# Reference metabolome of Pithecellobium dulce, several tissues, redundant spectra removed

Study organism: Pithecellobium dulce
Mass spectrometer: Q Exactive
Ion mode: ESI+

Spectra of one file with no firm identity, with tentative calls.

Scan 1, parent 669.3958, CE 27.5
weak: 67.0548 [C5H7+] 71.0862 [C5H11+] 81.0703 [C6H9+] 85.0653 [C5H9O+] 85.1017 [C6H13+] 89.0601 93.0703 [C7H9+] 95.0860 [C7H11+] 99.0808 [C6H11O+] 100.0841 105.0701 [C8H9+] 107.0859 [C8H11+] 109.1014 [C8H13+] 119.0857 [C9H11+] 133.1012 [C10H13+] 134.1047 135.1168 [C10H15+] 175.1482 [C13H19+] 193.1584 [C13H21O+] 194.1620 463.2666 [C24H40NaO7+]
strong: 669.3959 [C37H58NaO9+ precursor]
Annotation: Ion formula probably C37H58NaO9+. Confidence 0.51.

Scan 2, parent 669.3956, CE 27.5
weak: 67.0548 [C5H7+] 71.0860 [C5H11+] 79.0550 [C6H7+] 81.0704 [C6H9+] 85.0652 [C5H9O+] 89.0601 93.0704 [C7H9+] 95.0859 [C7H11+] 100.0840 107.0859 [C8H11+] 109.1015 [C8H13+] 119.0857 [C9H11+] 133.1009 [C10H13+] 134.1044 135.1169 [C10H15+] 137.0961 [C9H13O+] 175.1478 [C13H19+] 193.1585 [C13H21O+] 194.1617 463.2669 [C24H40NaO7+]
strong: 99.0808 [C6H11O+] 669.3959 [C37H58NaO9+ precursor]
Annotation: Ion formula probably C37H58NaO9+. Confidence 0.51.

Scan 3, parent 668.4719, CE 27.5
weak: 67.0549 [C5H7+] 79.0548 81.0705 [C6H9+] 85.0653 [C5H9O+] 91.0548 93.0703 [C7H9+] 95.0859 [C7H11+] 105.0701 107.0858 [C8H11+] 119.0856 [C9H11+] 121.1013 123.1170 137.0960 [C9H13O+] 151.1116 175.1480 [C13H19+] 194.1622 211.1326
strong: 99.0808 [C6H11O+] 109.1014 [C8H13+] 133.1011 [C10H13+] 135.1167 [C10H15+] 193.1585 [C13H21O+]
Annotation: C37H66NO9+; most likely C37H62O9 as [M+NH4]+. No structure assigned. Confidence 0.76.

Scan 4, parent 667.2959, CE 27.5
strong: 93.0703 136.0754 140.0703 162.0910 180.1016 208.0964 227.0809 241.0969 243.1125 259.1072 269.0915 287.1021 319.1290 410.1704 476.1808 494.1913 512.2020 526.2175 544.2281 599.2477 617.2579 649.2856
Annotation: Losses from the precursor: H2O to 649.2856. By mass alone: 93.0703 C7H9+. Formula: undetermined. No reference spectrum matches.

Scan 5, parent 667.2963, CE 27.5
strong: 69.0706 [C5H9+] 140.0704 [C7H10NO2+] 152.0704 [C8H10NO2+] 166.0861 [C9H12NO2+] 239.1174 [C15H15N2O+] 265.1330 [C17H17N2O+] 279.1121 [C17H15N2O2+] 287.1382 [C16H19N2O3+] 297.1231 [C17H17N2O3+] 298.1309 [C17H18N2O3+•] 309.1221 [C15H19NO6+•] 311.1380 313.1174 [C17H17N2O4+] 339.1332 [C19H19N2O4+] 450.2019 [C25H28N3O5+] 452.2175 [C25H30N3O5+] 478.1963 [C26H28N3O6+] 496.2067 [C26H30N3O7+] 510.2224 [C27H32N3O7+] 617.2590 [C33H37N4O8+] 635.2700 [C33H39N4O9+] 667.2973 [C34H43N4O10+ precursor]
Annotation: [M+H]+ of C34H42N4O10; a weak lead is COC(=O)C1C(=O)C2=C(C)C(CC3NC(=O)C(C)=C3CCO)=NC2C1c1[nH]c(CC2NC(=O)C(C(O)CO)=C2C)c(C)c1CCC(=O)O or something close to it. Confidence 0.50.
Possible structures for C34H42N4O10 [M+H]+ (probability): COC(=O)C1C(=O)C2=C(C)C(CC3NC(=O)C(C)=C3CCO)=NC2C1c1[nH]c(CC2NC(=O)C(C(O)CO)=C2C)c(C)c1CCC(=O)O (0.28); other (0.72)

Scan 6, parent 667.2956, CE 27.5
weak: 136.0755 [C8H10NO+] 251.1172 [C16H15N2O+] 291.1118 311.1381 339.1332 [C19H19N2O4+] 370.1512 [C17H24NO8+] 371.1594 [C20H23N2O5+] 452.2171 [C25H30N3O5+] 478.1964 [C26H28N3O6+] 511.2261 635.2708 [C33H39N4O9+]
strong: 164.0704 [C9H10NO2+] 263.1175 [C17H15N2O+] 265.1333 [C17H17N2O+] 279.1122 [C17H15N2O2+] 297.1230 [C17H17N2O3+] 309.1227 [C18H17N2O3+] 310.1301 [C15H20NO6+] 337.1176 [C19H17N2O4+] 338.1252 [C19H18N2O4+•] 369.1439 [C20H21N2O5+] 510.2227 [C27H32N3O7+]
Annotation: C34H43N4O10+; most likely C34H42N4O10 as [M+H]+. No structure assigned. Confidence 0.77.

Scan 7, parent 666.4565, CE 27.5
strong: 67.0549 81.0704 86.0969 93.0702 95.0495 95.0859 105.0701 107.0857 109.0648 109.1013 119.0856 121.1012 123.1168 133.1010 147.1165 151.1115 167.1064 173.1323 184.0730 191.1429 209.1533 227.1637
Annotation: By mass alone: 173.1323 C13H17+, 147.1165 C11H15+, 133.1010 C10H13+, 123.1168 C9H15+, 121.1012 C9H13+, 119.0856 C9H11+, 109.1013 C8H13+, 109.0648 C7H9O+, 107.0857 C8H11+, 105.0701 C8H9+, 95.0859 C7H11+, 95.0495 C6H7O+, 93.0702 C7H9+, 86.0969 C5H12N+, 81.0704 C6H9+, 67.0549 C5H7+. Formula: undetermined. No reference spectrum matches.

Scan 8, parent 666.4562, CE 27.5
strong: 67.0549 [C5H7+] 81.0704 [C6H9+] 85.0289 [C4H5O2+] 91.0546 [C7H7+] 93.0703 [C7H9+] 95.0859 [C7H11+] 105.0701 [C8H9+] 107.0857 [C8H11+] 109.0649 [C7H9O+] 119.0856 [C9H11+] 121.1012 [C9H13+] 123.1168 [C9H15+] 131.0855 [C10H11+] 133.1010 [C10H13+] 145.1010 [C11H13+] 147.1166 [C11H15+] 173.1322 [C13H17+] 189.1270 [C13H17O+] 191.1427 [C13H19O+] 207.1375 [C13H19O2+] 209.1533 [C13H21O2+] 227.1638 [C13H23O3+]
Annotation: C37H64NO9+; most likely C37H60O9 as [M+NH4]+. No structure assigned. Confidence 0.79.

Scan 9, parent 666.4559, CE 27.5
strong: 67.0549 [C5H7+] 79.0547 [C6H7+] 81.0704 [C6H9+] 91.0546 [C7H7+] 93.0702 [C7H9+] 95.0494 [C6H7O+] 95.0859 [C7H11+] 105.0701 [C8H9+] 107.0857 [C8H11+] 109.0649 [C7H9O+] 109.1013 [C8H13+] 119.0855 [C9H11+] 121.1012 [C9H13+] 131.0853 [C10H11+] 133.1010 [C10H13+] 135.1166 [C10H15+] 147.1165 [C11H15+] 149.1322 [C11H17+] 153.0907 [C9H13O2+] 173.1322 [C13H17+] 191.1426 [C13H19O+] 209.1531 [C13H21O2+]
Annotation: C37H64NO9+; most likely C37H60O9 as [M+NH4]+. No structure assigned. Confidence 0.81.

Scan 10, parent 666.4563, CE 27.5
weak: 67.0549 [C5H7+] 69.0341 79.0548 [C6H7+] 81.0340 [C5H5O+] 81.0704 [C6H9+] 91.0546 [C7H7+] 93.0703 [C7H9+] 97.0652 105.0701 [C8H9+] 107.0857 [C8H11+] 119.0856 [C9H11+] 121.1012 [C9H13+] 131.0855 [C10H11+] 135.1168 145.1010 [C11H13+] 147.1167 158.1089 209.1530 [C13H21O2+]
strong: 95.0859 [C7H11+] 133.1011 [C10H13+] 173.1323 [C13H17+] 191.1428 [C13H19O+]
Annotation: C37H64NO9+; most likely C37H60O9 as [M+NH4]+. No structure assigned. Confidence 0.80.

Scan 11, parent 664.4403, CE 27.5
weak: 67.0549 [C5H7+] 79.0548 81.0704 [C6H9+] 91.0546 [C7H7+] 93.0702 [C7H9+] 95.0859 [C7H11+] 107.0857 [C8H11+] 109.1013 [C8H13+] 121.1012 131.0855 [C10H11+] 133.0646 [C9H9O+] 156.0931 171.1166 [C13H15+] 225.1478 [C13H21O3+]
strong: 85.0289 [C4H5O2+] 105.0701 [C8H9+] 119.0856 [C9H11+] 123.1168 [C9H15+] 145.1009 [C11H13+] 147.1166 [C11H15+] 189.1270 [C13H17O+] 207.1376 [C13H19O2+]
Annotation: C37H62NO9+; most likely C37H58O9 as [M+NH4]+. No structure assigned. Confidence 0.79.

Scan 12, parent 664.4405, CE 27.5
weak: 67.0549 79.0549 81.0704 [C6H9+] 91.0546 [C7H7+] 93.0702 [C7H9+] 95.0859 [C7H11+] 107.0857 121.1013 [C9H13+] 131.0854 [C10H11+] 133.0647 [C9H9O+] 133.1012 147.0804 156.0932 171.1167 [C13H15+] 387.2520 [C24H35O4+] 405.2628 [C24H37O5+]
strong: 105.0701 [C8H9+] 119.0856 [C9H11+] 145.1010 [C11H13+] 147.1166 [C11H15+] 189.1271 [C13H17O+] 207.1376 [C13H19O2+]
Annotation: C37H62NO9+; most likely C37H58O9 as [M+NH4]+. No structure assigned. Confidence 0.79.

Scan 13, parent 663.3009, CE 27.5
weak: 122.0601 [C7H8NO+] 369.1434 [C17H23NO8+•]
strong: 140.0704 [C7H10NO2+] 204.0652 [C11H10NO3+] 251.1176 [C16H15N2O+] 265.0966 [C16H13N2O2+] 279.1121 [C17H15N2O2+] 287.1382 [C16H19N2O3+] 309.1221 [C15H19NO6+•] 313.1175 [C17H17N2O4+] 325.1179 [C18H17N2O4+] 327.1333 [C18H19N2O4+] 339.1332 [C19H19N2O4+] 345.1437 [C18H21N2O5+] 367.1282 [C20H19N2O5+] 368.1350 [C17H22NO8+] 385.1390 [C20H21N2O6+] 399.1552 [C21H23N2O6+] 400.1648 [C24H22N3O3+] 508.2069 [C27H30N3O7+] 540.2330 [C28H34N3O8+] 599.2490 [C33H35N4O7+]
Annotation: C35H43N4O9+; most likely C35H42N4O9 as [M+H]+. No structure assigned. Confidence 0.80.

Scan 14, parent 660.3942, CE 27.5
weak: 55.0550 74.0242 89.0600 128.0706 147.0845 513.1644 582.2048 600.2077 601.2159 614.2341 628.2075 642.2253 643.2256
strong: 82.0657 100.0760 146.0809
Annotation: By mass alone: 146.0809 C6H12NO3+, 128.0706 C6H10NO2+, 100.0760 C5H10NO+, 82.0657 C5H8N+. Formula candidates: C33H58NO12+, score 0.57. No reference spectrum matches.

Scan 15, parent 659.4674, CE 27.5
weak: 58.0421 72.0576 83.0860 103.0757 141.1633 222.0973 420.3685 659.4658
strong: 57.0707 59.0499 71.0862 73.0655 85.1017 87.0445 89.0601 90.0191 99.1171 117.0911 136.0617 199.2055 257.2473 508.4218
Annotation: By mass alone: 141.1633 C10H21+, 136.0617 C5H6N5+, 117.0911 C6H13O2+, 103.0757 C5H11O2+, 99.1171 C7H15+, 89.0601 C4H9O2+, 87.0445 C4H7O2+, 85.1017 C6H13+, 83.0860 C6H11+, 73.0655 C4H9O+, 71.0862 C5H11+. Formula: undetermined. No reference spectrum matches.

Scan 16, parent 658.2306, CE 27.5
weak: 81.0340 [C5H5O+] 91.0546 105.0701 119.0492 122.0362 133.0648 138.0628 147.0437 151.0387 [C8H7O3+] 151.0750 161.0596 [C10H9O2+] 162.0672 167.0701 175.0751 [C11H11O2+] 179.0701 187.0751 189.0904 217.0856 235.0959 [C13H15O4+] 314.0369
strong: 137.0595 [C8H9O2+] 205.0855 [C12H13O3+]
Annotation: Ion formula probably C33H40NO11S+. Confidence 0.58.

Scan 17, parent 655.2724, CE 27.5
weak: 67.0550 [C5H7+] 81.0340 [C5H5O+] 81.0703 [C6H9+] 85.0288 [C4H5O2+] 93.0704 [C7H9+] 109.1014 [C8H13+] 119.0857 [C9H11+] 162.0761 [C6H12NO4+] 227.0548 316.1170 317.1251 [C15H17N4O4+] 318.1323 [C15H21NNaO5+] 319.1042 [C14H15N4O5+] 360.1077 [C18H18NO7+] 362.1212 483.1758 579.2570 [C32H36N4NaO5+]
strong: 311.1358 361.1151 393.1412 623.2465 [C33H36N4NaO7+] 655.2722 [C34H40N4NaO8+ precursor]
Annotation: [M+Na]+ of C34H40N4O8, probably C=CC1=C(C)C(Cc2[nH]c(C3c4[nH]c(CC5NC(=O)C(C)=C5CCO)c(C)c4C(=O)C3C(=O)OC)c(CCC(=O)O)c2C)NC1=O. Confidence 0.70.
Possible structures for C34H40N4O8 [M+Na]+ (probability): C=CC1=C(C)C(Cc2[nH]c(C3c4[nH]c(CC5NC(=O)C(C)=C5CCO)c(C)c4C(=O)C3C(=O)OC)c(CCC(=O)O)c2C)NC1=O (0.70); other (0.30)

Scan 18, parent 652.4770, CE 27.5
weak: 55.0550 [C4H7+] 57.0705 [C4H9+] 67.0549 [C5H7+] 79.0548 [C6H7+] 83.0862 [C6H11+] 91.0546 [C7H7+] 97.1015 109.1014 [C8H13+] 135.1167 [C10H15+] 137.1324 [C10H17+] 387.2531
strong: 55.0187 [C3H3O+] 69.0706 [C5H9+] 81.0704 [C6H9+] 93.0703 [C7H9+] 95.0859 [C7H11+] 99.0808 [C6H11O+] 107.0858 [C8H11+] 111.0806 [C7H11O+] 121.1012 [C9H13+] 177.1636 [C13H21+] 195.1741 [C13H23O+]
Annotation: C37H66NO8+; most likely C37H62O8 as [M+NH4]+. No structure assigned. Confidence 0.76.

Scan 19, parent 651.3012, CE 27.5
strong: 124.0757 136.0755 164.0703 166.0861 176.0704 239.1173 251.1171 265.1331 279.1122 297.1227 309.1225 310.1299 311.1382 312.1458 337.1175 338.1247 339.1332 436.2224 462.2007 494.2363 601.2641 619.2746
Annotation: By mass alone: 136.0755 C8H10NO+, 124.0757 C7H10NO+. Formula: undetermined. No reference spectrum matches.

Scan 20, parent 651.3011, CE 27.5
weak: 124.0757 [C7H10NO+] 136.0755 [C8H10NO+] 166.0860 [C9H12NO2+] 251.1171 311.1380 339.1332 [C19H19N2O4+] 370.1508 [C17H24NO8+] 371.1595 [C20H23N2O5+] 436.2226 [C25H30N3O4+] 462.2011 [C26H28N3O5+] 619.2738
strong: 164.0703 [C9H10NO2+] 263.1172 [C17H15N2O+] 265.1327 279.1121 [C17H15N2O2+] 297.1226 [C17H17N2O3+] 309.1225 [C18H17N2O3+] 310.1302 337.1173 [C19H17N2O4+] 338.1253 [C19H18N2O4+•] 369.1436 [C20H21N2O5+] 494.2275 [C27H32N3O6+]
Annotation: C34H43N4O9+; most likely C34H42N4O9 as [M+H]+. No structure assigned. Confidence 0.77.

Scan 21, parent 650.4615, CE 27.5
weak: 55.0552 [C4H7+] 69.0706 [C5H9+] 83.0861 [C6H11+] 99.0808 [C6H11O+] 109.1012 [C8H13+] 121.1013 [C9H13+] 123.1169 [C9H15+] 137.0960 [C9H13O+] 147.1160 [C11H15+] 193.1584 [C13H21O+]
strong: 67.0550 [C5H7+] 79.0548 [C6H7+] 81.0705 [C6H9+] 91.0547 [C7H7+] 93.0704 [C7H9+] 95.0860 [C7H11+] 105.0702 [C8H9+] 107.0858 [C8H11+] 119.0856 [C9H11+] 133.1012 [C10H13+] 135.1167 [C10H15+] 175.1480 [C13H19+]
Annotation: C37H64NO8+; most likely C37H60O8 as [M+NH4]+. No structure assigned. Confidence 0.78.

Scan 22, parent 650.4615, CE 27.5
weak: 69.0342 [C4H5O+] 69.0705 [C5H9+] 79.0548 [C6H7+] 81.0341 [C5H5O+] 91.0546 [C7H7+] 109.1014 [C8H13+] 121.1012 [C9H13+] 123.1169 [C9H15+] 387.2524 [C24H35O4+] 405.2631 [C24H37O5+]
strong: 67.0549 [C5H7+] 81.0704 [C6H9+] 93.0703 [C7H9+] 95.0859 [C7H11+] 105.0702 [C8H9+] 107.0858 [C8H11+] 119.0856 [C9H11+] 133.1011 [C10H13+] 135.1166 [C10H15+] 175.1479 [C13H19+] 193.1585 [C13H21O+] 211.1688 [C13H23O2+]
Annotation: C37H64NO8+; most likely C37H60O8 as [M+NH4]+. No structure assigned. Confidence 0.77.
